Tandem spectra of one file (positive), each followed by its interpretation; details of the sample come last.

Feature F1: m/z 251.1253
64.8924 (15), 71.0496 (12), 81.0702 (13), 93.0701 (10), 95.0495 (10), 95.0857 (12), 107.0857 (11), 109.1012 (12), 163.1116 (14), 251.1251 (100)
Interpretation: Small ions: 109.1012 C8H13+, 107.0857 C8H11+, 95.0857 C7H11+, 95.0495 C6H7O+, 93.0701 C7H9+, 81.0702 C6H9+, 71.0496 C4H7O+. tR 191 s.

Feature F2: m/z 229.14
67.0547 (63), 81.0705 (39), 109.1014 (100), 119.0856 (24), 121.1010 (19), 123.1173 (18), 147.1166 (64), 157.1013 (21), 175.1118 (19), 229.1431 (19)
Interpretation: No confident match or formula. tR 191 s.

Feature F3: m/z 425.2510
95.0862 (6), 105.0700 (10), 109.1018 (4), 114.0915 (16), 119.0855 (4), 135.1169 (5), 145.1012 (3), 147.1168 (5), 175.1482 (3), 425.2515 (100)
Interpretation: Small ions: 119.0855 C9H11+, 114.0915 C6H12NO+, 109.1018 C8H13+, 105.0700 C8H9+, 95.0862 C7H11+. tR 192 s.

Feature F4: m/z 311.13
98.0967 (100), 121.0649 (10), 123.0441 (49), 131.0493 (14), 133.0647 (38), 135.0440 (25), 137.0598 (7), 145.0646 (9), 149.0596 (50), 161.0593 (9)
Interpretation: Small ions: 123.0441 C7H7O2+, 121.0649 C8H9O+, 98.0967 C6H12N+. tR 192 s.

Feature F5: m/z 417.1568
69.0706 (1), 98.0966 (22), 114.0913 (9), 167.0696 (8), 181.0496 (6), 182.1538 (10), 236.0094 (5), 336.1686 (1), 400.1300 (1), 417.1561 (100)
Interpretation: Small ions: 114.0913 C6H12NO+, 98.0966 C6H12N+. tR 193 s.

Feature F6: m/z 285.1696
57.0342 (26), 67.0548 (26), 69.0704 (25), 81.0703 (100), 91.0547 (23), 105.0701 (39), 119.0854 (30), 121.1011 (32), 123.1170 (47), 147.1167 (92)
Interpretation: Small ions: 123.1170 C9H15+, 119.0854 C9H11+, 105.0701 C8H9+, 91.0547 C7H7+, 81.0703 C6H9+, 69.0704 C5H9+, 67.0548 C5H7+. Commonly read as 91.0547 (benzyl or tropylium), though other structures fit. tR 193 s.

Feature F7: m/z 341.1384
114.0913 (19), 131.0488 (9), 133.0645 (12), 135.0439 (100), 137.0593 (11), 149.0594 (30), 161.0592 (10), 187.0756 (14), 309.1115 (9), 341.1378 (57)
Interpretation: Small ions: 114.0913 C6H12NO+. tR 194 s.

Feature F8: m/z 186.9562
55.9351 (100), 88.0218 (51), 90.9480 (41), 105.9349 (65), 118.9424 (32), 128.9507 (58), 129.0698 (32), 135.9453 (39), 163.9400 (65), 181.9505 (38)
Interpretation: Reads as inorganic or metal-containing ion. tR 195 s.

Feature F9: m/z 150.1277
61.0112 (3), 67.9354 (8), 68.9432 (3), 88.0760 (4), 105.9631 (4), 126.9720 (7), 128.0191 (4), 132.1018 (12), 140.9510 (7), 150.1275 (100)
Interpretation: Not annotated. tR 197 s.

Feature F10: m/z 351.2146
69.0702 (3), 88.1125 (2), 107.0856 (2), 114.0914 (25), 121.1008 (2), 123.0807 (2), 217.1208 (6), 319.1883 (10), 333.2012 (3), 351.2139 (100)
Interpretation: Small ions: 123.0807 C8H11O+, 114.0914 C6H12NO+, 107.0856 C8H11+, 88.1125 C5H14N+, 69.0702 C5H9+. tR 198 s.

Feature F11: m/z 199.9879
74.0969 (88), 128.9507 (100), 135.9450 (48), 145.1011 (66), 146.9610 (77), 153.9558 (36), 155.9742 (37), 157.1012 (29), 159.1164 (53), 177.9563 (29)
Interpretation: Reads as iron adduct ion (FeC5H8N2O3+). tR 198 s.

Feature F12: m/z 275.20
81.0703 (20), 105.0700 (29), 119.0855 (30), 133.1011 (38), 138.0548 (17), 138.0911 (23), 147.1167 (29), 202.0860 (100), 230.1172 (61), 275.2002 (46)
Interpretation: Small ions: 119.0855 C9H11+, 105.0700 C8H9+, 81.0703 C6H9+. tR 198 s.

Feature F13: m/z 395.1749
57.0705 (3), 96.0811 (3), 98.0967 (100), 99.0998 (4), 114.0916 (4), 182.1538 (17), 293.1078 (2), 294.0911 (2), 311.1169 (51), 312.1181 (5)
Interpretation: Small ions: 98.0967 C6H12N+. tR 199 s.

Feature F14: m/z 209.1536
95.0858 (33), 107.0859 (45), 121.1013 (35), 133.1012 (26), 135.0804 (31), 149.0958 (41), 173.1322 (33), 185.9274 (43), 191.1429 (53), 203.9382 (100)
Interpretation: Small ions: 149.0958 C10H13O+, 135.0804 C9H11O+, 107.0859 C8H11+, 95.0858 C7H11+. tR 200 s.

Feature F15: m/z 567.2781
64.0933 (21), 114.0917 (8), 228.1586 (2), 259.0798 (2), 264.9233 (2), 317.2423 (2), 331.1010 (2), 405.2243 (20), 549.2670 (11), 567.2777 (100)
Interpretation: Small ions: 114.0917 C6H12NO+. tR 201 s.

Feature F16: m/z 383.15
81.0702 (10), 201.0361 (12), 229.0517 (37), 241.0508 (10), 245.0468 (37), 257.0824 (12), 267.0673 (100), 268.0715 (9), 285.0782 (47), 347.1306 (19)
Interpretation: Small ions: 81.0702 C6H9+. tR 201 s.

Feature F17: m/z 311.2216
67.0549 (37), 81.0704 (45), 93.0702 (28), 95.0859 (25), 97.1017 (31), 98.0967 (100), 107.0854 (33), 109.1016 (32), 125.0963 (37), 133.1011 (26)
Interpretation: Small ions: 125.0963 C8H13O+, 109.1016 C8H13+, 107.0854 C8H11+, 98.0967 C6H12N+, 97.1017 C7H13+, 95.0859 C7H11+, 93.0702 C7H9+, 81.0704 C6H9+, 67.0549 C5H7+. tR 201 s.

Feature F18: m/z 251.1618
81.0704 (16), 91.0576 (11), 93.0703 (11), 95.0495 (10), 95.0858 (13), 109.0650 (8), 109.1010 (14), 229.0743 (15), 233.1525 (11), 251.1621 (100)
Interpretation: Small ions: 109.1010 C8H13+, 95.0858 C7H11+, 81.0704 C6H9+. tR 202 s.

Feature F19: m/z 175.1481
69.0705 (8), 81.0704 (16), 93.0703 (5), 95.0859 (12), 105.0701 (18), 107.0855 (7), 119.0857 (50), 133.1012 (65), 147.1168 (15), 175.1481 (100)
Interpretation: Small ions: 119.0857 C9H11+, 107.0855 C8H11+, 105.0701 C8H9+, 95.0859 C7H11+, 93.0703 C7H9+, 81.0704 C6H9+, 69.0705 C5H9+. tR 203 s.

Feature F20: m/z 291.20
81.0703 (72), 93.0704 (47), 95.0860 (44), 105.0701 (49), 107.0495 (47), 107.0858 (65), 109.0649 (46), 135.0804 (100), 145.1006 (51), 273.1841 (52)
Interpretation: Small ions: 81.0703 C6H9+. tR 203 s.

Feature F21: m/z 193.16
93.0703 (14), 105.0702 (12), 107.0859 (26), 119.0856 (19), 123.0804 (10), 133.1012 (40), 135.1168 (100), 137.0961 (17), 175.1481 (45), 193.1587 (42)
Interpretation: Small ions: 137.0961 C9H13O+, 123.0804 C8H11O+, 119.0856 C9H11+, 107.0859 C8H11+, 105.0702 C8H9+, 93.0703 C7H9+. tR 203 s.

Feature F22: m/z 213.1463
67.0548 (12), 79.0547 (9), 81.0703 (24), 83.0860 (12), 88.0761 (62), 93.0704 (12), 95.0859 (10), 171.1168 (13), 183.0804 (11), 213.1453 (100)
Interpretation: No confident match or formula. tR 203 s.

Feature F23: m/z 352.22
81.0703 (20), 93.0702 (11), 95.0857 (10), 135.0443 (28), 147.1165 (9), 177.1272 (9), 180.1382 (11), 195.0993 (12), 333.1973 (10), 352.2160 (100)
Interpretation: Small ions: 95.0857 C7H11+, 93.0702 C7H9+, 81.0703 C6H9+. tR 204 s.

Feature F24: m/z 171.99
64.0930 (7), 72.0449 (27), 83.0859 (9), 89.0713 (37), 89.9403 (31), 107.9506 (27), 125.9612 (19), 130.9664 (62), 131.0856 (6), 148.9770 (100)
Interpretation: Reads as inorganic or metal-containing ion. tR 204 s.

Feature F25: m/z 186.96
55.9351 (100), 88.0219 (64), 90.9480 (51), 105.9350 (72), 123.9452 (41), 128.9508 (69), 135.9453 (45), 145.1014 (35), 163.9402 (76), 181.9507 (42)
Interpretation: Reads as inorganic or metal-containing ion. tR 204 s.

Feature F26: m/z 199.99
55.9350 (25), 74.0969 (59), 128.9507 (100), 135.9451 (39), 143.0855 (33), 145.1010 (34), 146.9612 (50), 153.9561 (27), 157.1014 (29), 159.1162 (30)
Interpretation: Reads as iron adduct ion (FeC4H13O3Cl+). tR 205 s.

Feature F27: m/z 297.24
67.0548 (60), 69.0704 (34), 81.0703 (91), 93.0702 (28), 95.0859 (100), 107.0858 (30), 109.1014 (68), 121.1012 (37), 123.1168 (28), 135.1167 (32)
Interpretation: Small ions: 95.0859 C7H11+, 93.0702 C7H9+, 81.0703 C6H9+, 69.0704 C5H9+, 67.0548 C5H7+. tR 209 s.

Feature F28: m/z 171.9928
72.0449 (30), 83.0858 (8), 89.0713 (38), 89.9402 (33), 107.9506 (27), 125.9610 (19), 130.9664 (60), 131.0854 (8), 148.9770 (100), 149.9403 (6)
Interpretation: Reads as inorganic or metal-containing ion. tR 211 s.

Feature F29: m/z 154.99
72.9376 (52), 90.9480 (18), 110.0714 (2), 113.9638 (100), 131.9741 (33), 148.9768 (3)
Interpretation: Reads as inorganic or metal-containing ion. tR 212 s.

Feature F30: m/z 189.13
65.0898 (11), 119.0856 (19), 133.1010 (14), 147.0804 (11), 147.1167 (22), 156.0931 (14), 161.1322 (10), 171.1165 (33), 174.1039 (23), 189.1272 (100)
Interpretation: Unknown. tR 213 s.

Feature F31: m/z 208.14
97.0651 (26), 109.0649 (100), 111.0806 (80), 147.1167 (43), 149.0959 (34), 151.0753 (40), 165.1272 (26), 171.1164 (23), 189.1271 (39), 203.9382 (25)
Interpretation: Unknown. tR 213 s.

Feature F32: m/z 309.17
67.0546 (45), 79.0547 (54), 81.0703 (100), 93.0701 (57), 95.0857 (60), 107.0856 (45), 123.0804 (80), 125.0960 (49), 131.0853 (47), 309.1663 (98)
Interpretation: Small ions: 131.0853 C10H11+, 125.0960 C8H13O+, 123.0804 C8H11O+, 107.0856 C8H11+, 95.0857 C7H11+, 93.0701 C7H9+, 81.0703 C6H9+, 79.0547 C6H7+, 67.0546 C5H7+. tR 214 s.

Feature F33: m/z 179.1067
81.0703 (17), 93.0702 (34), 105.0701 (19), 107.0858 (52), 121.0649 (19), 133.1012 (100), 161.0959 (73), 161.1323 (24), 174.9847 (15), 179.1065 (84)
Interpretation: Small ions: 121.0649 C8H9O+, 107.0858 C8H11+, 105.0701 C8H9+, 93.0702 C7H9+, 81.0703 C6H9+. tR 215 s.

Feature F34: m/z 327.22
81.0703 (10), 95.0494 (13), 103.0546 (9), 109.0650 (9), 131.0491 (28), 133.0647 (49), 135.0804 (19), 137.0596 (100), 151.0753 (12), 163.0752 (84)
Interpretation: Small ions: 135.0804 C9H11O+, 109.0650 C7H9O+, 103.0546 C8H7+, 95.0494 C6H7O+, 81.0703 C6H9+. tR 217 s.

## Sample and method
Source: Euphorbiaceae
Acquired on: Q-Exactive Plus
Preparation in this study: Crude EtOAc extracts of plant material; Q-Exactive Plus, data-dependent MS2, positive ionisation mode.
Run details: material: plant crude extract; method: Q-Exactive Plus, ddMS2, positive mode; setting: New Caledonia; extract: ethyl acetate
Title: New Caledonian Euphorbiaceae part1
Repository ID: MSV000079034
